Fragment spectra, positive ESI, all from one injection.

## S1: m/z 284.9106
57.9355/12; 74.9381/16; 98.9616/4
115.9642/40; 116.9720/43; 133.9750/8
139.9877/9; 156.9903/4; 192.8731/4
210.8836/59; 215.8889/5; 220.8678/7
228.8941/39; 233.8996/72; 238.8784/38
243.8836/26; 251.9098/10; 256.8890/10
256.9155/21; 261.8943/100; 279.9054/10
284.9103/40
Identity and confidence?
Reads as inorganic or metal-containing ion. RT = 7.0 min

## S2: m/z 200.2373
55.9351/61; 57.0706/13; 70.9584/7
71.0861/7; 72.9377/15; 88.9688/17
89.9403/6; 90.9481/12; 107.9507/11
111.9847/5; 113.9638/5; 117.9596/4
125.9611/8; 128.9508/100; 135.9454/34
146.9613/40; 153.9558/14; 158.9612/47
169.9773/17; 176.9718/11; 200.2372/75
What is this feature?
Best ion formula, uncertain: C13H30N+. This spectrum alone may not be enough to confirm it. Some main peaks are unassigned, so the spectrum may be mixed. RT = 7.0 min

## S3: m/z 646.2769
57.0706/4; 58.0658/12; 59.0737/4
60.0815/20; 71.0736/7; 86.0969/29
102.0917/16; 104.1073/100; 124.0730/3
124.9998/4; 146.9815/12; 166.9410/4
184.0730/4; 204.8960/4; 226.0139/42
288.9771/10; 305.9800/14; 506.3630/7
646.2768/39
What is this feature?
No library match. Formula candidates: C30H45N3NaO9S+ 0.28. Small ions: 104.1073 C5H14NO+, 102.0917 C5H12NO+, 86.0969 C5H12N+, 60.0815 C3H10N+, 58.0658 C3H8N+. RT = 7.2 min

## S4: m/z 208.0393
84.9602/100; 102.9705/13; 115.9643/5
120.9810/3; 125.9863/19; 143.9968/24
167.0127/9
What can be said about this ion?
Reads as calcium adduct ion (CaC7H10N3O2+). RT = 7.2 min

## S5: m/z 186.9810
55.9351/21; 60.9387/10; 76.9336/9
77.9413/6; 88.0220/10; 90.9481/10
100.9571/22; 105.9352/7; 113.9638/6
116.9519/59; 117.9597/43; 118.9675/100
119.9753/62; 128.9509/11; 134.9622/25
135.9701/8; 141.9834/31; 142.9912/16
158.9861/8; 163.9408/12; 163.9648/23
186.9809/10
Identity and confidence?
Reads as inorganic or metal-containing ion. RT = 7.1 min

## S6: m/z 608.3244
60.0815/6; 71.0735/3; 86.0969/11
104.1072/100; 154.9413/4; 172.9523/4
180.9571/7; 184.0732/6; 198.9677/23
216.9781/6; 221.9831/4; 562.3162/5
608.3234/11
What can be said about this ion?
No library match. Formula candidates: C30H51NNaO8S+ 0.15. Small ions: 104.1072 C5H14NO+, 86.0969 C5H12N+, 60.0815 C3H10N+. RT = 7.2 min

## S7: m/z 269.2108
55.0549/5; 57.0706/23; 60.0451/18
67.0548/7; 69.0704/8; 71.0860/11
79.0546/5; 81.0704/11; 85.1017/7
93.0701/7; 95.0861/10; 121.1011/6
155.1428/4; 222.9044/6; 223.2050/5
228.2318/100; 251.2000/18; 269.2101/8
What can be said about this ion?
Best ion formula, uncertain: C16H29O3+. Some main peaks are unassigned, so the spectrum may be mixed. RT = 7.0 min

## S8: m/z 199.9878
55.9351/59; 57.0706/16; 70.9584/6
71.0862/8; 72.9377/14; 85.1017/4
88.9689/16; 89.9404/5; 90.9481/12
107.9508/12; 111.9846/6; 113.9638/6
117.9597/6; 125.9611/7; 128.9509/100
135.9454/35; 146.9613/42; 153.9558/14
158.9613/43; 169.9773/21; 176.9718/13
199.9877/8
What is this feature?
Reads as inorganic or metal-containing ion. RT = 7.3 min

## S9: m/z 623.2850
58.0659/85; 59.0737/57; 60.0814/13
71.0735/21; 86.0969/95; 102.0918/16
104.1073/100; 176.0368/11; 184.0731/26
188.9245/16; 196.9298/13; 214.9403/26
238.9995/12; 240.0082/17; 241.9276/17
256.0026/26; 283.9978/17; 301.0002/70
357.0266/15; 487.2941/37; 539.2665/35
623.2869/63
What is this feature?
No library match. No confident formula. Small ions: 104.1073 C5H14NO+, 102.0918 C5H12NO+, 86.0969 C5H12N+, 60.0814 C3H10N+, 58.0659 C3H8N+. RT = 7.2 min

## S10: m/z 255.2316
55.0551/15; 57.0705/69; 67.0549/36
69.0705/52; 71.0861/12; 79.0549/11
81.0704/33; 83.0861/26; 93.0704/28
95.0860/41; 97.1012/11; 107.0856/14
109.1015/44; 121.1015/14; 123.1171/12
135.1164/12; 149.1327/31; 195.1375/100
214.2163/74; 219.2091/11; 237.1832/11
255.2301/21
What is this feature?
Composition C16H31O2+; not identified further. RT = 7.3 min.
Peaks: 55.0551 C4H7+; 57.0705 C4H9+ loss of C12H22O2; 67.0549 C5H7+ loss of C11H24O2; 69.0705 C5H9+ loss of C11H22O2; 71.0861 C5H11+ loss of C11H20O2; 79.0549 C6H7+ loss of C10H24O2; 81.0704 C6H9+ loss of C10H22O2; 83.0861 C6H11+ loss of C10H20O2; 93.0704 C7H9+ loss of C9H22O2; 95.0860 C7H11+ loss of C9H20O2; 97.1012 C7H13+ loss of C9H18O2; 107.0856 C8H11+ loss of C8H20O2; 109.1015 C8H13+ loss of C8H18O2; 121.1015 C9H13+ loss of C7H18O2; 123.1171 C9H15+ loss of C7H16O2; 135.1164 C10H15+ loss of C6H16O2; 255.2301 precursor

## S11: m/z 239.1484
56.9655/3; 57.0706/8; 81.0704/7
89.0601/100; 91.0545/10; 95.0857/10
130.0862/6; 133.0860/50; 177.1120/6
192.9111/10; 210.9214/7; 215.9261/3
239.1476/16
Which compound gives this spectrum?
Likely pentaethylene glycol, OCCOCCOCCOCCOCCO (C10H22O6, [M+H]+). RT = 7.2 min.
Peaks: 57.0706 C4H9+ loss of C6H14O6; 81.0704 C6H9+ loss of C4H14O6; 89.0601 C4H9O2+ loss of C6H14O4; 91.0545 C7H7+ loss of C3H16O6; 95.0857 C7H11+ loss of C3H12O6; 133.0860 C6H13O3+ loss of C4H10O3; 177.1120 C8H17O4+ loss of C2H6O2; 239.1476 precursor
Ranked candidates for C10H22O6 [M+H]+: pentaethylene glycol, OCCOCCOCCOCCOCCO 0.87; something else 0.13

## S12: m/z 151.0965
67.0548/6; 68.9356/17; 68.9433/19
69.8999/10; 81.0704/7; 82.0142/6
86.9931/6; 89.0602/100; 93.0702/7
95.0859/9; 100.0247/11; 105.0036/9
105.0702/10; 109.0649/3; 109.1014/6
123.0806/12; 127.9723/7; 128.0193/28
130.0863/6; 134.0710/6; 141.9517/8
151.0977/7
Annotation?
Likely Triethylene glycol, OCCOCCOCCO (C6H14O4, [M+H]+). RT = 7.3 min

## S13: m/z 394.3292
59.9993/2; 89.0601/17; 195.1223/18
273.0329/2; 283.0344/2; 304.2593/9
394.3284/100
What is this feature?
Composition C22H45NNaO3+; not identified further. Another ion of the same compound would help confirm this. RT = 7.0 min

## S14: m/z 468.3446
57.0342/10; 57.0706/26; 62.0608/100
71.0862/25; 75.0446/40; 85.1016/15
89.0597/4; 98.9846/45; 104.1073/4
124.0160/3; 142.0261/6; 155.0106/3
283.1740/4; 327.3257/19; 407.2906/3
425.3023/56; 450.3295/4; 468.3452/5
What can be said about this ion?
A weak lead: LPE O-18:0, C23H50NO6P, [M+H]+. RT = 7.2 min.
Peaks: 57.0342 C3H5O+; 57.0706 C4H9+; 62.0608 C2H8NO+; 71.0862 C5H11+; 75.0446 C3H7O2+; 85.1016 C6H13+; 98.9846 H4O4P+; 104.1073 C5H14NO+; 142.0261 C2H9NO4P+; 327.3257 C21H43O2+ loss of C2H8NO4P; 425.3023 C21H46O6P+ loss of C2H5N; 468.3452 precursor

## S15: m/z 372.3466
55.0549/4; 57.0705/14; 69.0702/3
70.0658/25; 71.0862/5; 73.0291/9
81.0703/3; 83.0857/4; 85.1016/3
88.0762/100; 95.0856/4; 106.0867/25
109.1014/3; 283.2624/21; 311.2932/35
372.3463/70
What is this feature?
C22H46NO3+; most likely C22H45NO3 as [M+H]+. No structure assigned. Class: Fatty Acyls. RT = 7.0 min.
Peaks: 55.0549 C4H7+; 57.0705 C4H9+; 70.0658 C4H8N+; 71.0862 C5H11+; 73.0291 C3H5O2+; 88.0762 C4H10NO+; 106.0867 C4H12NO2+; 372.3463 precursor
Ranked candidates for C22H45NO3 [M+H]+: N,N-bis(2-hydroxyethyl)octadecanamide, CCCCCCCCCCCCCCCCCC(=O)N(CCO)CCO 0.30; 2-(2-hydroxyethylamino)ethyl octadecanoate, CCCCCCCCCCCCCCCCCC(=O)OCCNCCO 0.07; something else 0.63

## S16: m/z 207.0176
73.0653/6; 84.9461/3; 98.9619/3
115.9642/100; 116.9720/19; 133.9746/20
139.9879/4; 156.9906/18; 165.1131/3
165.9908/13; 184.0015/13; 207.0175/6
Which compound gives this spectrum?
Reads as inorganic or metal-containing ion. RT = 7.2 min

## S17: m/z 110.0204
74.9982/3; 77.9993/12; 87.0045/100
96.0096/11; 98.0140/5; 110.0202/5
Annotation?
Reads as magnesium adduct ion (MgC2H4N3O+). This scan alone may not settle the call. RT = 7.0 min

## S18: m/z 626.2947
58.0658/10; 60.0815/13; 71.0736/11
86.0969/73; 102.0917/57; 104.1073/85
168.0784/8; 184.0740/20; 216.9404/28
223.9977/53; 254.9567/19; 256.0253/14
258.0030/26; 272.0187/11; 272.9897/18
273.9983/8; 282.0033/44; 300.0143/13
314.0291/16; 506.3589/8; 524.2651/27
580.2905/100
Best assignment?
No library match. Formula candidates: C27H49NO13P+ 0.12; C26H48N3O12S+ 0.12. Losses from the precursor: CH2O2 to 580.2905. Small ions: 104.1073 C5H14NO+, 102.0917 C5H12NO+, 86.0969 C5H12N+, 60.0815 C3H10N+, 58.0658 C3H8N+. RT = 7.2 min

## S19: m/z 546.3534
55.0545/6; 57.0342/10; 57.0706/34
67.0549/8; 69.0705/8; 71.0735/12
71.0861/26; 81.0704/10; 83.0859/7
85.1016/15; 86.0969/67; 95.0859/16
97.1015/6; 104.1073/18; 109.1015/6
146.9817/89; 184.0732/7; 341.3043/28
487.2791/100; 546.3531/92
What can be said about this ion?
C26H54NNaO7P+; most likely C26H54NO7P as [M+Na]+. No structure assigned. RT = 7.0 min.
Peaks: 55.0545 C4H7+; 57.0342 C3H5O+; 57.0706 C4H9+; 67.0549 C5H7+; 69.0705 C5H9+; 71.0861 C5H11+; 81.0704 C6H9+; 83.0859 C6H11+; 85.1016 C6H13+; 86.0969 C5H12N+; 95.0859 C7H11+; 97.1015 C7H13+; 104.1073 C5H14NO+; 109.1015 C8H13+; 146.9817 C2H5NaO4P+; 341.3043 C21H41O3+; 487.2791 C23H45NaO7P+ loss of C3H9N; 546.3531 precursor

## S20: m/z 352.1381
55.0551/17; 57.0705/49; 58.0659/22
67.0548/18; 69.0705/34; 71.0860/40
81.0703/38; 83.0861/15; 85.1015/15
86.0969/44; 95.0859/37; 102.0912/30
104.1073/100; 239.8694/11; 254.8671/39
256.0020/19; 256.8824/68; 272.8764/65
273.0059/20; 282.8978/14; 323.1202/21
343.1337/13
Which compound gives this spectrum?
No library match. No confident formula. Small ions: 104.1073 C5H14NO+, 95.0859 C7H11+, 86.0969 C5H12N+, 85.1015 C6H13+, 83.0861 C6H11+, 81.0703 C6H9+, 71.0860 C5H11+, 69.0705 C5H9+, 67.0548 C5H7+, 58.0659 C3H8N+, 57.0705 C4H9+, 55.0551 C4H7+. RT = 7.1 min

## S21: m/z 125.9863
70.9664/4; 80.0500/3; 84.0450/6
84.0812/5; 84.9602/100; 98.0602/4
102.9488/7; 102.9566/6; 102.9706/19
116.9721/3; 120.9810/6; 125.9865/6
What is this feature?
Reads as calcium adduct ion (CaC3H4NO2+). RT = 7.0 min

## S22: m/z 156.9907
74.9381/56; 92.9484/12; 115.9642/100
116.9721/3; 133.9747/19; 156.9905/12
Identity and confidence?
Reads as inorganic or metal-containing ion. RT = 7.0 min

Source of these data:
Acquired on: Q Exactive
Method: polar C18, positive mode, Q Exactive
Run type: pooled QC
Title: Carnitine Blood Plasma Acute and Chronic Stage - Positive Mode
